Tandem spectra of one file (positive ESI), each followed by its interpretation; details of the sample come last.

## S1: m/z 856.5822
"856.589","999" = precursor
"797.502","206"
"673.520","141"
"184.075","81"
"651.546","32"
"186.075","28" = C8H12NO4+
"185.074","19"
"853.891","18"
"185.084","9"
"146.977","5"
Assignment: Composition C48H84NNaO8P+; not identified further. This ion alone may not settle the call. Estimated probability 0.92. RT 6.8 min.

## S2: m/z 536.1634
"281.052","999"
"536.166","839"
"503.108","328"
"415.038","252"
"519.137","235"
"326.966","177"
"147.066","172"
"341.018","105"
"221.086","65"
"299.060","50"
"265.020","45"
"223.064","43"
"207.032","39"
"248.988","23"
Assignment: Likely siloxane background ion. Estimated probability 0.95. RT 6.9 min.

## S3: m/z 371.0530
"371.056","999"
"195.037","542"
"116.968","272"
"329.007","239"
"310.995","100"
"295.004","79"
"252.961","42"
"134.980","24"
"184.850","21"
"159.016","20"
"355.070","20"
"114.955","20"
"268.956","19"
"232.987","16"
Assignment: Likely metal adduct ion. Estimated probability 0.78. RT 7.0 min.

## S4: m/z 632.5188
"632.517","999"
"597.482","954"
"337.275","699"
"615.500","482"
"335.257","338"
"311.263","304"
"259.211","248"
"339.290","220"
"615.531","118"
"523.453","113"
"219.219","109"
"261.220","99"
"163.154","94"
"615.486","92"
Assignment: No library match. No formula scored well. Neutral losses: H2O + NH3 to 597.482. RT 7.0 min.

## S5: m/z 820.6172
"820.620","999" = precursor
"184.073","251" = C5H15NO4P+
"762.598","169" = C46H83O6P+•
Assignment: Likely formula C48H86NO7P ([M+H]+, ion C48H87NO7P+). Class: Glycerophospholipids. Estimated probability 0.83. RT 7.1 min.

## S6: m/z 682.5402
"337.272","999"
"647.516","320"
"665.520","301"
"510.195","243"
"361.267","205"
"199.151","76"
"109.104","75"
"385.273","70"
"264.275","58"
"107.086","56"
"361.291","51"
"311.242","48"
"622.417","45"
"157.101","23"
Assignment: Likely formula C43H68O5 ([M+NH4]+, ion C43H72NO5+). RT 7.1 min.

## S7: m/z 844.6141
"844.618","999" = precursor
"786.604","180"
"785.541","121" = C45H79NaO7P+ (loss of C3H9N)
"184.072","117"
"786.663","33"
"784.571","28" = C46H82NaO6P+•
"492.336","18"
"528.278","16"
"785.575","14"
"784.529","14"
"784.500","14"
"579.538","12"
"661.544","12"
"492.354","9"
Assignment: Ion formula probably C48H88NNaO7P+. This scan alone may not settle the call. Estimated probability 0.77. RT 7.2 min.

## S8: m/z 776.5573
"776.557","999" = precursor
"385.273","475"
"392.292","192" = C20H43NO4P+
"635.539","90"
"384.063","17"
"508.283","15"
"184.075","15"
"307.297","14"
"774.054","12"
"294.313","11"
"758.547","10"
Assignment: A weak lead: PE O-40:7, C45H78NO7P, [M+H]+. Estimated probability 0.51. RT 7.2 min.

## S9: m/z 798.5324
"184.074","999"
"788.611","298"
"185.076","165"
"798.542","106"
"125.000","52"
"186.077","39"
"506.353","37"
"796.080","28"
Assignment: Ion formula probably C45H78NNaO7P+. This ion alone may not settle the call. Estimated probability 0.81. RT 7.2 min.

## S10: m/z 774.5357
"184.073","999" = C5H15NO4P+
"774.540","573" = precursor
"185.077","119"
"731.496","118"
"633.519","57"
"756.652","37"
"125.001","23"
"650.587","21"
Assignment: Ion formula probably C45H77NO7P+. This scan alone may not settle the call. Estimated probability 0.77. RT 7.3 min.

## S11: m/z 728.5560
"728.559","999" = precursor
"337.274","465" = C21H37O3+
"392.293","240"
"587.538","113" = C39H71O3+
"339.291","34" = C21H39O3+
"390.275","23" = C20H41NO4P+
"460.275","21"
"294.319","21"
"307.299","15"
"710.533","14"
"425.814","13"
"466.333","13"
"448.319","11"
"569.537","9"
Assignment: A weak lead: PE O-36:3, C41H78NO7P, [M+H]+. Estimated probability 0.52. RT 7.3 min.

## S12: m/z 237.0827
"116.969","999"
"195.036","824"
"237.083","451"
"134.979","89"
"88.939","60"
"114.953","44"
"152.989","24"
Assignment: Probably not a sample metabolite as such: calcium adduct ion, CaC8H21O3S+. Estimated probability 0.93. RT 7.4 min.

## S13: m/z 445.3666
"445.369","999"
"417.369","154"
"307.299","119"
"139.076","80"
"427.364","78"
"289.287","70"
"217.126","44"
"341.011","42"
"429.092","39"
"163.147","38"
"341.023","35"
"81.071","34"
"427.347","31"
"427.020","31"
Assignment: Composition C29H49O3+; not identified further. This scan alone may not settle the call. RT 7.4 min.

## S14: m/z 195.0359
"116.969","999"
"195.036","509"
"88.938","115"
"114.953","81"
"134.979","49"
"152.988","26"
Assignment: Likely inorganic or metal-containing ion. Estimated probability 0.80. RT 7.5 min.

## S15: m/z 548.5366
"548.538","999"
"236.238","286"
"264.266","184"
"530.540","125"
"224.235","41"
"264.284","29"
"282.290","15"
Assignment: Ion formula probably C36H70NO2+. This scan alone may not settle the call. RT 7.5 min.

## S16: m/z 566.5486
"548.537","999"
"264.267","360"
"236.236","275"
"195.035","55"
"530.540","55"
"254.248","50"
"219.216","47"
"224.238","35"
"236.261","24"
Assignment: Ion formula probably C36H72NO3+. This ion alone may not settle the call. RT 7.5 min.

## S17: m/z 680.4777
"663.452","999" = C42H64O4P+ (loss of NH3)
"607.389","345" = C38H56O4P+ (loss of C4H11N)
"495.262","260"
"551.327","253" = C34H48O4P+
"680.480","93" = precursor
"439.203","74" = C26H32O4P+
Assignment: [M+NH4]+ of C42H63O4P, probably Tris(2,4-di-tert-butylphenyl)phosphate, CC(C)(C)c1ccc(OP(=O)(Oc2ccc(C(C)(C)C)cc2C(C)(C)C)Oc2ccc(C(C)(C)C)cc2C(C)(C)C)c(C(C)(C)C)c1. Class: Organic phosphoric acids and derivatives. Estimated probability 0.73. RT 7.6 min.
Candidates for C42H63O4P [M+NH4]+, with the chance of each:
- Tris(2,4-di-tert-butylphenyl)phosphate, CC(C)(C)c1ccc(OP(=O)(Oc2ccc(C(C)(C)C)cc2C(C)(C)C)Oc2ccc(C(C)(C)C)cc2C(C)(C)C)c(C(C)(C)C)c1, p=73%
- tris(3,5-ditert-butylphenyl) phosphate, CC(C)(C)c1cc(OP(=O)(Oc2cc(C(C)(C)C)cc(C(C)(C)C)c2)Oc2cc(C(C)(C)C)cc(C(C)(C)C)c2)cc(C(C)(C)C)c1, p=4%
- something else, p=23%

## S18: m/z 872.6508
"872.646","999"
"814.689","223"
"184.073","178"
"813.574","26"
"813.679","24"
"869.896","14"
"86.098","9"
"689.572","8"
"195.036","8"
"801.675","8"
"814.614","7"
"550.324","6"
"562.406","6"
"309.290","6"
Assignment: Ion formula probably C50H92NNaO7P+. RT 7.6 min.

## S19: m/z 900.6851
"900.679","999" = precursor
"184.073","142" = C5H15NO4P+
"602.371","49" = C35H55O6P+•
"829.713","39"
"185.077","24"
"184.085","23"
"86.097","20" = C5H12N+
"841.524","19"
"198.087","19"
"237.081","10"
"124.999","5"
Assignment: Likely formula C54H94NO7P ([M+H]+, ion C54H95NO7P+). This scan alone may not settle the call. Estimated probability 0.75. RT 7.7 min.

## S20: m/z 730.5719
"730.575","999" = precursor
"339.290","437" = C21H39O3+
"392.292","158" = C20H43NO4P+
"589.555","82" = C39H73O3+
"712.563","68" = C41H79NO6P+ (loss of H2O)
"462.298","40" = C23H45NO6P+
"307.299","31" = C21H39O+
"294.314","30"
"728.229","24"
"311.265","23"
"589.576","22"
"420.315","18"
"184.074","13"
Assignment: A weak lead: PE O-36:2, C41H80NO7P, [M+H]+. Estimated probability 0.54. RT 7.7 min.

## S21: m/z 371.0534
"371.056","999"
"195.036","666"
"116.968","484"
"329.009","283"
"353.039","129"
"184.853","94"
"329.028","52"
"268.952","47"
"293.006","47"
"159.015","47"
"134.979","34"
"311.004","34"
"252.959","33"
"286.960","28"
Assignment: Likely metal adduct ion. Estimated probability 0.78. RT 7.8 min.

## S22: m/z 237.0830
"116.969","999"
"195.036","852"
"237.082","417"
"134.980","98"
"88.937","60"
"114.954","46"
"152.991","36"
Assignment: Probably not a sample metabolite as such: calcium adduct ion, CaC8H21O3S+. Estimated probability 0.93. RT 7.9 min.

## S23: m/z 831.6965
"831.691","999" = precursor
"184.074","243" = C5H15NO4P+
"640.596","220"
"764.588","218"
"823.660","100"
"813.698","30"
"829.050","23"
"185.075","17"
"648.516","12"
"648.546","9"
"617.519","9"
"185.009","9"
"802.117","8"
"772.488","8"
Assignment: Likely formula C47H95N2O7P ([M+H]+, ion C47H96N2O7P+). This scan alone may not settle the call. Estimated probability 0.83. RT 8.0 min.

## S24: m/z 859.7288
"801.684","999" = C46H94N2O6P+ (loss of C3H6O)
"859.728","986" = precursor
"184.074","488" = C5H15NO4P+
"801.720","239" = C47H98N2O5P+ (loss of C2H2O2)
"790.599","105"
"849.686","102"
"800.529","53"
"849.643","41"
"783.691","39"
"184.096","38"
"829.621","27"
Assignment: Ion formula probably C49H100N2O7P+. This scan alone may not settle the call. Estimated probability 0.70. RT 8.0 min.

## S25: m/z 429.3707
"429.371","999" = precursor
"165.092","501" = C10H13O2+
"235.066","195"
"195.033","135"
"371.049","121"
"163.107","56"
"191.106","54" = C12H15O2+
"193.034","40"
"177.095","39"
"163.125","37"
"205.122","34" = C13H17O2+
"201.122","27"
"237.088","15"
"193.019","13"
Assignment: Composition C29H49O2+; not identified further. This scan alone may not settle the call. Estimated probability 0.95. RT 8.0 min.

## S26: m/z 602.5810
"602.585","999" = precursor
"262.252","241" = C18H32N+
"236.236","174" = C16H30N+
"584.572","70"
"264.269","44" = C18H34N+
"280.261","42"
"254.246","31"
"572.584","29"
"250.250","21"
"340.355","8"
"584.550","7"
"250.263","7"
Assignment: A weak lead: Cer 40:2;O2, C40H77NO3, [M+H-H2O]+. Estimated probability 0.63. RT 8.0 min.

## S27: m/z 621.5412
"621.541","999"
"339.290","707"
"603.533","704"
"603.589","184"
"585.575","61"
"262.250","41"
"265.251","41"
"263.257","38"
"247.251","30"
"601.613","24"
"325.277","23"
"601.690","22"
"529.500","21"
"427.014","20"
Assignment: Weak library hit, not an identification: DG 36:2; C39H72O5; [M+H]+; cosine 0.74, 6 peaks. No formula scored well. Neutral losses: H2O to 603.533. RT 8.1 min.

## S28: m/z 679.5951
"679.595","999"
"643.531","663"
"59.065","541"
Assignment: Ion formula probably C41H79N2O5+. This ion alone may not settle the call. RT 8.1 min.

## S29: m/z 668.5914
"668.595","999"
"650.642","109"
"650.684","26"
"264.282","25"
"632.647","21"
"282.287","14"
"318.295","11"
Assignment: Composition C42H79NNaO3+; not identified further. This ion alone may not settle the call. RT 8.1 min.

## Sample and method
Organism listed for the study: Homo sapiens/Rattus norvegicus
Method: QTOF positive mode
Data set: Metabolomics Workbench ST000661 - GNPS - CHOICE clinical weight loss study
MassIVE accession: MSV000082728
